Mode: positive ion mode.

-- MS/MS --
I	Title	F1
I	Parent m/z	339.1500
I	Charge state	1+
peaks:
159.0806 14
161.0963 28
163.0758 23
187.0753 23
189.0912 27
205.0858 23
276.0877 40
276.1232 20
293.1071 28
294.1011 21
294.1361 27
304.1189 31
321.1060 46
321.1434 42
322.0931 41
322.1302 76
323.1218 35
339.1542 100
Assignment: Likely calcium adduct ion: CaC11H29N3O4S+. (p = 0.59). Elutes at 2.9 min.

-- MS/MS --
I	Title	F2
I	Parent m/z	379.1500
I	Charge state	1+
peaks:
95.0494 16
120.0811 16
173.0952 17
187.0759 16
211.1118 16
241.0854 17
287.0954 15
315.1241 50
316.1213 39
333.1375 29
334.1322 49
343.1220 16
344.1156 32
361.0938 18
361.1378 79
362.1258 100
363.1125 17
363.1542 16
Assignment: Neutral losses: NH3 to 362.1258. Low-mass fragments fit 120.0811 C8H10N+. Often a marker: 120.0811 (phenylalanine immonium); isomers are possible. No confident formula. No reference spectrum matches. Elutes at 3.1 min.

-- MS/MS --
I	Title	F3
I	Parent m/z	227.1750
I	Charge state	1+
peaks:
83.0857 4 C6H11+
96.0807 5 C6H10N+
100.1121 100 C6H14N+
101.1155 8
105.9346 3
128.9512 5
135.0804 4
146.9613 4
163.0753 4
163.9406 12
181.0858 4
181.9510 7
209.0802 4
209.1650 26 C12H21N2O+ loss of H2O
210.0762 4
210.1116 5
210.1676 4
227.1756 68 C12H23N2O2+ (precursor)
Assignment: Ion C12H23N2O2+, likely [M+H]+ of C12H22N2O2; structure open. This scan alone may not settle the call. (p = 0.76). Elutes at 3.2 min.

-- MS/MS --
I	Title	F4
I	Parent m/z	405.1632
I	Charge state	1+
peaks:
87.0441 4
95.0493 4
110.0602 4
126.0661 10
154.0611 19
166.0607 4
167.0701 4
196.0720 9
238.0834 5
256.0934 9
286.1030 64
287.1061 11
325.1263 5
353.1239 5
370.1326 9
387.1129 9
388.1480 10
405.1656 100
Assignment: Low-mass fragments fit 87.0441 C4H7O2+. No confident formula. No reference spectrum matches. Elutes at 3.1 min.

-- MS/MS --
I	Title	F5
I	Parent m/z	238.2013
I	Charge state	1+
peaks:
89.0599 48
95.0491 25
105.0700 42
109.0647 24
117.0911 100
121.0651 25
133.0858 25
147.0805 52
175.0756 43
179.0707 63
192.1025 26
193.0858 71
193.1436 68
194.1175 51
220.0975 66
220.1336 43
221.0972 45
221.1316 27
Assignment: Ion formula probably C11H28NO4+. This spectrum alone may not be enough to confirm it. Elutes at 3.0 min.

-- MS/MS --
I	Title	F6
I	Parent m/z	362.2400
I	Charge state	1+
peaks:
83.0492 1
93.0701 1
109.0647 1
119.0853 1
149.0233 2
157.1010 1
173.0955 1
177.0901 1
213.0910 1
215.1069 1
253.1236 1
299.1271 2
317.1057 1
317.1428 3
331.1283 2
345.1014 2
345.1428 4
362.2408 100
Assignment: Ion formula C18H33N3NaO3+; adduct and structure open. Another ion of the same compound would help confirm this. Elutes at 3.5 min.

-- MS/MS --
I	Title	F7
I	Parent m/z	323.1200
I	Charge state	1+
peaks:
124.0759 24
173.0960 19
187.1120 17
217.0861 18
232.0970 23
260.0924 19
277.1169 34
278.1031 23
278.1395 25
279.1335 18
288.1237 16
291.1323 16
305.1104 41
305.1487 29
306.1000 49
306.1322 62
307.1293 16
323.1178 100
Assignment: Likely calcium adduct ion: CaC12H27O5S+. (p = 0.58). Elutes at 3.0 min.

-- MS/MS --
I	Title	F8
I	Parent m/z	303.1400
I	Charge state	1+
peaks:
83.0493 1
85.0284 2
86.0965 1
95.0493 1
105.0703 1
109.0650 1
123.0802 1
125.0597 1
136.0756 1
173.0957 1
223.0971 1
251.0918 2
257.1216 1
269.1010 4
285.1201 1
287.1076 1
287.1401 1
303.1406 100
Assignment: Low-mass fragments fit 105.0703 C8H9+, 86.0965 C5H12N+, 85.0284 C4H5O2+. Often a marker: 86.0965 (leucine or isoleucine immonium); isomers are possible. No confident formula. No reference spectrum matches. Elutes at 3.4 min.

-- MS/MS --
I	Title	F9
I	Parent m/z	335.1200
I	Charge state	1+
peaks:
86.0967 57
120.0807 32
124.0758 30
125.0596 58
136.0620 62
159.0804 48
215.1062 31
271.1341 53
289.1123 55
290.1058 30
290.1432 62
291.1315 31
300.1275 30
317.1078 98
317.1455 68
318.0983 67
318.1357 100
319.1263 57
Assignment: Neutral losses: CO2 to 291.1315. Low-mass fragments fit 120.0807 C8H10N+, 86.0967 C5H12N+. Often a marker: 120.0807 (phenylalanine immonium), 86.0967 (leucine or isoleucine immonium); isomers are possible. No confident formula. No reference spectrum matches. Elutes at 3.5 min.

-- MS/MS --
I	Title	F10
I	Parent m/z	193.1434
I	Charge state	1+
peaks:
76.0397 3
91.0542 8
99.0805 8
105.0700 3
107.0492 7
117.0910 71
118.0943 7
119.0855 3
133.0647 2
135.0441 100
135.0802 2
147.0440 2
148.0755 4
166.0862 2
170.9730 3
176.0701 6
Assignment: Ion C9H21O4+, likely [M+H]+ of C9H20O4; structure open. Much of the strong signal is not assigned to this ion. Elutes at 3.4 min.

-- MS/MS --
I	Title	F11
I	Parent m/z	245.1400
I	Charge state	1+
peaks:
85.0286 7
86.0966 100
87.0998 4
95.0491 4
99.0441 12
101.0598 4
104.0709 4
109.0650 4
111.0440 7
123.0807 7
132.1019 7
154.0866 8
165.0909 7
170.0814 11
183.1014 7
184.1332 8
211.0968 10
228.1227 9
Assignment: Low-mass fragments fit 86.0966 C5H12N+, 85.0286 C4H5O2+. Often a marker: 86.0966 (leucine or isoleucine immonium); isomers are possible. Candidate ion formulas, none certain: C13H17N4O+ 0.20. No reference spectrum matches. Elutes at 3.3 min.

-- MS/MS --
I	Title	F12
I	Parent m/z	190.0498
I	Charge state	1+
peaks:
75.0443 2
87.0442 3
97.0649 3
115.0755 4
116.9664 2
139.9824 4
146.0602 8 C9H8NO+ loss of CO2
162.0552 100 C9H8NO2+ loss of CO
163.0588 12
167.9771 6
190.0500 77 C10H8NO3+ (precursor)
Assignment: Likely Kynurenic acid, O=C(O)c1cc(=O)c2ccccc2[nH]1 (C10H7NO3, [M+H]+). Class: Quinolines and derivatives. This scan alone may not settle the call. (p = 0.78). Elutes at 3.0 min.
Structure candidates for C10H7NO3 [M+H]+, most likely first: 78% Kynurenic acid, O=C(O)c1cc(=O)c2ccccc2[nH]1 | 22% none of these

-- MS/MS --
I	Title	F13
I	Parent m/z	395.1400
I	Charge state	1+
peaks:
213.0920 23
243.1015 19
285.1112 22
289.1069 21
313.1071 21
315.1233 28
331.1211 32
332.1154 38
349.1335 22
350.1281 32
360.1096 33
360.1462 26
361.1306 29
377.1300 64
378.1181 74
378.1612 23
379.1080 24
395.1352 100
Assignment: Neutral losses: H2O to 377.1300, CH2O2 to 349.1335. No confident formula. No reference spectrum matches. Elutes at 3.0 min.

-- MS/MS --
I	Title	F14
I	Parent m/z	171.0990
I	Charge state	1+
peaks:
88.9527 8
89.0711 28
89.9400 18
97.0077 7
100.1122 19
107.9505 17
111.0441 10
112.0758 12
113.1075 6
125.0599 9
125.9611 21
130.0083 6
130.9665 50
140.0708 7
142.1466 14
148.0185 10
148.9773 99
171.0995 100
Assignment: Low-mass fragments fit 113.1075 C6H13N2+. No confident formula. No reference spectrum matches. Elutes at 2.9 min.

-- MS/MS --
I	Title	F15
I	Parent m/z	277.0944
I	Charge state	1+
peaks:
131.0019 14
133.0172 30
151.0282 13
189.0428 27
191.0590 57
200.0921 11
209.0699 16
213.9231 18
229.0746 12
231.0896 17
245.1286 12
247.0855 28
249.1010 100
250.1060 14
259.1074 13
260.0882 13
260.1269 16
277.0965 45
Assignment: Likely calcium adduct ion: CaC10H21O6+. (p = 0.94). Elutes at 3.2 min.

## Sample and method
Source given for the study: environmental samples
Instrument: Q Exactive
Preparation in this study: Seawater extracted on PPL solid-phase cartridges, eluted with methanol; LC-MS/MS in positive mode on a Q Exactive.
This injection: extract: PPL solid-phase extraction; method: positive mode; material: seawater dissolved organic matter
Data set: Marine DOM Hawaii K-Bay Survey
Tags: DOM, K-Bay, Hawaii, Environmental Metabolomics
